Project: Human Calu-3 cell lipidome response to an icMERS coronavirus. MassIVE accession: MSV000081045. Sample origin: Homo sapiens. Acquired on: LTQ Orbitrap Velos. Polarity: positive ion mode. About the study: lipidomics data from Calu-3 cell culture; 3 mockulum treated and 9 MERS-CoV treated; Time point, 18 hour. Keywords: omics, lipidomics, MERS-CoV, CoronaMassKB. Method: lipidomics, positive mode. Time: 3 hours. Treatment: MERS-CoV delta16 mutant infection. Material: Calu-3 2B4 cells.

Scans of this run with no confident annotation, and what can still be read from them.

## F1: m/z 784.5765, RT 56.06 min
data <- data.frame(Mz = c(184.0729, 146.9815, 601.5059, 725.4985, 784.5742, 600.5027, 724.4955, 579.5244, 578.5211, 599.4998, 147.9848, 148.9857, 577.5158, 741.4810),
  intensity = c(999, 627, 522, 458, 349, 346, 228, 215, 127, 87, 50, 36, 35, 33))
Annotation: Tentative composition C42H84NNaO8P+.
Fragment ions: 784.5742 = C42H84NNaO8P+ (precursor); 146.9815 = C2H5NaO4P+

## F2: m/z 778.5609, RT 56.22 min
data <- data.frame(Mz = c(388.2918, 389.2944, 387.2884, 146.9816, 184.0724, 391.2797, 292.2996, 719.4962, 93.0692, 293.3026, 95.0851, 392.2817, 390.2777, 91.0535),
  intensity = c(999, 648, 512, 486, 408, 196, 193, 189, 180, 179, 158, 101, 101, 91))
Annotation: Tentative composition C45H79NO7P+. What was isolated is the M+2 isotope of that ion.

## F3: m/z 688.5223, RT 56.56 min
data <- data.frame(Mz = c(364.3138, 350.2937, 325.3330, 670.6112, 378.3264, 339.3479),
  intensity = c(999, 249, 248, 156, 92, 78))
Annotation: The ion is C38H75NO7P+. A better scan would help confirm this.

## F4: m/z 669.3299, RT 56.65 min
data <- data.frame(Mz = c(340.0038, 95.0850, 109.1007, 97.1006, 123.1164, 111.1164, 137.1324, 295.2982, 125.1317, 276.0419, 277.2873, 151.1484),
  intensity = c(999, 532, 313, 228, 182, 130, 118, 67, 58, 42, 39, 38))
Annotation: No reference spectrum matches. Formula: undetermined. Fragments with one fitting formula: 137.1324 C10H17+, 125.1317 C9H17+, 123.1164 C9H15+, 111.1164 C8H15+, 109.1007 C8H13+, 97.1006 C7H13+, 95.0850 C7H11+.

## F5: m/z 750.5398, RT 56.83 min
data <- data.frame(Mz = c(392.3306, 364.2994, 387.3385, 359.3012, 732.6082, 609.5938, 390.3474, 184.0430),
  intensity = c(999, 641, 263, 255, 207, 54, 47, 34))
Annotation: Tentative composition C43H77NO7P+. A better scan would help confirm this.
Fragment ions: 392.3306 = C28H42N+; 364.2994 = C26H38N+

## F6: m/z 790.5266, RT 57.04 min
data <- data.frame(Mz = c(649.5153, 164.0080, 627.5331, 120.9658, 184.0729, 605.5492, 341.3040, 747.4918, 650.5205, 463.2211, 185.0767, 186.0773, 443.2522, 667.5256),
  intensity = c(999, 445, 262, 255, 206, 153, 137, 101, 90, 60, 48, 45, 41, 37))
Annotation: Tentative composition C43H78NNaO8P+.
Fragment ions: 747.4918 = C41H73NaO8P+ (C2H5N lost); 649.5153 = C41H70NaO4+; 463.2211 = C23H37NaO6P+; 443.2522 = C21H41NaO6P+; 341.3040 = C21H41O3+; 164.0080 = C2H8NNaO4P+

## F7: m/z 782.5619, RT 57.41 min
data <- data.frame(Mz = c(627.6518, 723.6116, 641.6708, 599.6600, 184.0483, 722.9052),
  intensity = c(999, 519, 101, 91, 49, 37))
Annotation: The ion is C42H82NNaO8P+. A better scan would help confirm this. Much of the strong signal is not assigned to this ion.

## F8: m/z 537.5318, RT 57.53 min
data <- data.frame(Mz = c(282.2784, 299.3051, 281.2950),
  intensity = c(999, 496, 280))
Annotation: [M+H]+ of C34H68N2O2; probably N-[2-(hexadecanoylamino)ethyl]hexadecanamide, CCCCCCCCCCCCCCCC(=O)NCCNC(=O)CCCCCCCCCCCCCCC or a near isomer.
Ranked candidates for C34H68N2O2 [M+H]+: N-[2-(hexadecanoylamino)ethyl]hexadecanamide, CCCCCCCCCCCCCCCC(=O)NCCNC(=O)CCCCCCCCCCCCCCC, p=0.73; 2-hexyl-N-[2-(2-hexyldecanoylamino)ethyl]decanamide, CCCCCCCCC(CCCCCC)C(=O)NCCNC(=O)C(CCCCCC)CCCCCCCC, p=0.04; not listed, p=0.23
Fragment ions: 299.3051 = C18H39N2O+; 282.2784 = C18H36NO+; 281.2950 = C18H37N2+

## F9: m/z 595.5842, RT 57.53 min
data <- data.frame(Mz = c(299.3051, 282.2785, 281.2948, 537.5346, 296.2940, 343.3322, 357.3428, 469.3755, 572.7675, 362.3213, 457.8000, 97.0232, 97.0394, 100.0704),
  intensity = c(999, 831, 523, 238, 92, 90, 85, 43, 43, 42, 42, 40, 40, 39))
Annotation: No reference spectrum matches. Ranked ion formulas (unconfirmed): C36H75N4O2+, score 0.17.

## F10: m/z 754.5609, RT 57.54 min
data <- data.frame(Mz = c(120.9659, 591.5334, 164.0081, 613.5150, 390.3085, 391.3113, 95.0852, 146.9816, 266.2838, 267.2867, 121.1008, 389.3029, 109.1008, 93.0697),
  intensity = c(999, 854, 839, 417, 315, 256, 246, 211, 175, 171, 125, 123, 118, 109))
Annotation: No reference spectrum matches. Formula: undetermined. Fragments with one fitting formula: 121.1008 C9H13+, 109.1008 C8H13+, 95.0852 C7H11+, 93.0697 C7H9+.

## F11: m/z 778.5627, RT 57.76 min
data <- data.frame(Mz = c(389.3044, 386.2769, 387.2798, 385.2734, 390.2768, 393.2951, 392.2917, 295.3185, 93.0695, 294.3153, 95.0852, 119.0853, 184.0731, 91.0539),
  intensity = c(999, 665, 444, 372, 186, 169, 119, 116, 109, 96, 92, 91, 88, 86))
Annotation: Tentative composition C45H79NO7P+. What was isolated is the M+2 isotope of that ion.

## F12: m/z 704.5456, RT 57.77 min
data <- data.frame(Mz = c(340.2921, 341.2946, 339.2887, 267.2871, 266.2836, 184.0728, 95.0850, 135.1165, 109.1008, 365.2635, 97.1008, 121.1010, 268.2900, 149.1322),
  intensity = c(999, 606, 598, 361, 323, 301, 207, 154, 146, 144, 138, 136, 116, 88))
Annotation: Tentative composition C39H77NO7P+. What was isolated is the M+2 isotope of that ion.

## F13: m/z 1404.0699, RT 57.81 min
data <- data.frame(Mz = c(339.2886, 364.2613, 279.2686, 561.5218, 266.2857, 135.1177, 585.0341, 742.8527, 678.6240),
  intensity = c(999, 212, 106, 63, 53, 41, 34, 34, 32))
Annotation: Probably PE O-34:2, C39H76NO7P, as [2M+H]+. This ion alone may not settle the call.
Fragment ions: 339.2886 = C21H39O3+; 279.2686 = C19H35O+

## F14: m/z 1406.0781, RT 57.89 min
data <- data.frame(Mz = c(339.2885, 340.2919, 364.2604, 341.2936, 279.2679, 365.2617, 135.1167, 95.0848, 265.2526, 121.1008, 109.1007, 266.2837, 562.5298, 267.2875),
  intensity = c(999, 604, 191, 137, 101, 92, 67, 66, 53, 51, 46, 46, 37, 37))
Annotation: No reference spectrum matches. Formula: undetermined. Fragments with one fitting formula: 135.1167 C10H15+, 121.1008 C9H13+, 95.0848 C7H11+.

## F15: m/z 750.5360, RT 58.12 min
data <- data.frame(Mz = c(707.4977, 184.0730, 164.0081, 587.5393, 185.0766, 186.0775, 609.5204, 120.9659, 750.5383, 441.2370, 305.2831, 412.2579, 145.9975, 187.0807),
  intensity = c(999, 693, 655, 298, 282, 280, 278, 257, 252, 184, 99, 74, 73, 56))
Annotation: Tentative composition C41H78NNaO7P+. A better scan would help confirm this.
Fragment ions: 750.5383 = C41H78NNaO7P+ (precursor); 707.4977 = C39H73NaO7P+ (C2H5N lost); 609.5204 = C39H70NaO3+; 587.5393 = C39H71O3+; 441.2370 = C21H39NaO6P+; 412.2579 = C20H40NNaO4P+; 305.2831 = C21H37O+; 164.0081 = C2H8NNaO4P+; 145.9975 = C2H6NNaO3P+

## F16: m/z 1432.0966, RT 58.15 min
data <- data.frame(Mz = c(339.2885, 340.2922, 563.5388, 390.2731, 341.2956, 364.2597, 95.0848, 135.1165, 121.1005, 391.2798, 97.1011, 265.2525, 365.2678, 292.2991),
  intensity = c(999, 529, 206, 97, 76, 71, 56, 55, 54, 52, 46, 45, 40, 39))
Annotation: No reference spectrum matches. Formula: undetermined. Fragments with one fitting formula: 135.1165 C10H15+, 121.1005 C9H13+, 95.0848 C7H11+.

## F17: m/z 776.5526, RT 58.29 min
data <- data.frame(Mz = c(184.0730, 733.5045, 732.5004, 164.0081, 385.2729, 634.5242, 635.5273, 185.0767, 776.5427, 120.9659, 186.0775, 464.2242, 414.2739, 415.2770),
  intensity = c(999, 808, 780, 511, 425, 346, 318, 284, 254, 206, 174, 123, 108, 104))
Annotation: Tentative composition C45H79NO7P+. A better scan would help confirm this.
Fragment ions: 733.5045 = C42H72NO7P+•; 635.5273 = C42H69NO3+•; 385.2729 = C25H37O3+; 184.0730 = C5H15NO4P+

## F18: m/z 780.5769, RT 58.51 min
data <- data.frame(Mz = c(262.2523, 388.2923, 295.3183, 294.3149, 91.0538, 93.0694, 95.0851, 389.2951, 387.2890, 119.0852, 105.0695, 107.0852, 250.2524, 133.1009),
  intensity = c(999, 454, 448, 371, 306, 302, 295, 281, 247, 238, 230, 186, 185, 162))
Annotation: Tentative composition C45H81NO7P+. What was isolated is the M+2 isotope of that ion.

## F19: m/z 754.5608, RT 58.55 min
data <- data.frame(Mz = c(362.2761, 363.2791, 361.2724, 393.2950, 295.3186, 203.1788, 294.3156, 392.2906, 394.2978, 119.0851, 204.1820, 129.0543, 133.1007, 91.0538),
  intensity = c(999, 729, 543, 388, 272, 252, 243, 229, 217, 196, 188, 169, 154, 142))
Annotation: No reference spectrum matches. Formula: undetermined. Fragments with one fitting formula: 133.1007 C10H13+, 129.0543 C6H9O3+, 119.0851 C9H11+, 91.0538 C7H7+.

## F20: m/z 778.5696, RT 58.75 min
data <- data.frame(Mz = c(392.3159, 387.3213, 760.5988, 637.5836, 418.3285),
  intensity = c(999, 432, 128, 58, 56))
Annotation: Tentative composition C45H81NO7P+.
Fragment ions: 392.3159 = C24H42NO3+

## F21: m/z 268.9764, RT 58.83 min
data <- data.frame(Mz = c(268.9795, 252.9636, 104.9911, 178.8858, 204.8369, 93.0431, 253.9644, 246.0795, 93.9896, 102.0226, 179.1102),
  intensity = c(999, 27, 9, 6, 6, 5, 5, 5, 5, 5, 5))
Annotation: Reads as inorganic or metal-containing ion. A better scan would help confirm this.

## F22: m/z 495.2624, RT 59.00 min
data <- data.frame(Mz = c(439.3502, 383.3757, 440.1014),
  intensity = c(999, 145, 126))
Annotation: The ion is C30H40O4P+. A better scan would help confirm this. Much of the strong signal is not assigned to this ion.

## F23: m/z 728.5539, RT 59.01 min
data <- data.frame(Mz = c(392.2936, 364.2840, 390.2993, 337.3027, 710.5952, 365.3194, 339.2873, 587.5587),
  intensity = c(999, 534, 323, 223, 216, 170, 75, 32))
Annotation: Likely formula C41H78NO7P ([M+H]+, ion C41H79NO7P+). A better scan would help confirm this.
Fragment ions: 392.2936 = C27H38NO+; 390.2993 = C24H40NO3+; 365.3194 = C27H41+; 364.2840 = C22H38NO3+; 339.2873 = C21H39O3+

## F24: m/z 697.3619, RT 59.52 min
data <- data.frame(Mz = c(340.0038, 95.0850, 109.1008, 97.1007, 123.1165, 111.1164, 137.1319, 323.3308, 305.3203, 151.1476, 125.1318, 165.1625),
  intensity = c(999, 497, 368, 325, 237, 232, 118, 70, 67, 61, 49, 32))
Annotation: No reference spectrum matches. Formula: undetermined. Fragments with one fitting formula: 151.1476 C11H19+, 137.1319 C10H17+, 123.1165 C9H15+, 111.1164 C8H15+, 109.1008 C8H13+, 97.1007 C7H13+, 95.0850 C7H11+.

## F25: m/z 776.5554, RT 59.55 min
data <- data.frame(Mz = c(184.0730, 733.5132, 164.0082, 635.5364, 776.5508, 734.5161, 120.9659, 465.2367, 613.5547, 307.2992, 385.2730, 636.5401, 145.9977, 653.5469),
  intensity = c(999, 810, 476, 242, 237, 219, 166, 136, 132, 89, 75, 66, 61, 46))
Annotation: Tentative composition C45H79NO7P+. A better scan would help confirm this.
Fragment ions: 776.5508 = C45H79NO7P+ (precursor); 733.5132 = C43H74O7P+ (C2H5N lost); 653.5469 = C43H73O4+; 613.5547 = C41H73O3+; 385.2730 = C25H37O3+; 307.2992 = C21H39O+; 184.0730 = C5H15NO4P+

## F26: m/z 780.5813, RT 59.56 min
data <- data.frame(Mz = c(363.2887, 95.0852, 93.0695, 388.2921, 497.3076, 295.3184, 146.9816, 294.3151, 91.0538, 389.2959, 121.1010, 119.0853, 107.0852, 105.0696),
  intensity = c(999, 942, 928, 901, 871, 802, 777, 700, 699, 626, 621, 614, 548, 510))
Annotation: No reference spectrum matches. Formula: undetermined. Fragments with one fitting formula: 121.1010 C9H13+, 119.0853 C9H11+, 107.0852 C8H11+, 105.0696 C8H9+, 95.0852 C7H11+, 93.0695 C7H9+, 91.0538 C7H7+.

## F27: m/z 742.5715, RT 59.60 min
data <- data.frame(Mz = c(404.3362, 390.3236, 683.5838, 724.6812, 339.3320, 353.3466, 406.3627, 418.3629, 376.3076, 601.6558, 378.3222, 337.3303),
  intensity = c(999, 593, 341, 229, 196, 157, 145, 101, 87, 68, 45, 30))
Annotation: Tentative composition C42H81NO7P+. A better scan would help confirm this.

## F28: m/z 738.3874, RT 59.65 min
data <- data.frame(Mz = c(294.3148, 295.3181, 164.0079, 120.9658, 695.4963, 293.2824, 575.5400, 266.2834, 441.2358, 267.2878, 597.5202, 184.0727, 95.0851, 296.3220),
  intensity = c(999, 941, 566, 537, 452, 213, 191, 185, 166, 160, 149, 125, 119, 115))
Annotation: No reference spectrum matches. Formula: undetermined. Fragments with one fitting formula: 95.0851 C7H11+.

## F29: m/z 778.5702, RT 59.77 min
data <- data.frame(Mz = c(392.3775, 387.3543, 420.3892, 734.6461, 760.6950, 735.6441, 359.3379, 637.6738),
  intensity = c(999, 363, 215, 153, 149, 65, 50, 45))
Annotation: Tentative composition C45H81NO7P+. Much of the strong signal is not assigned to this ion.
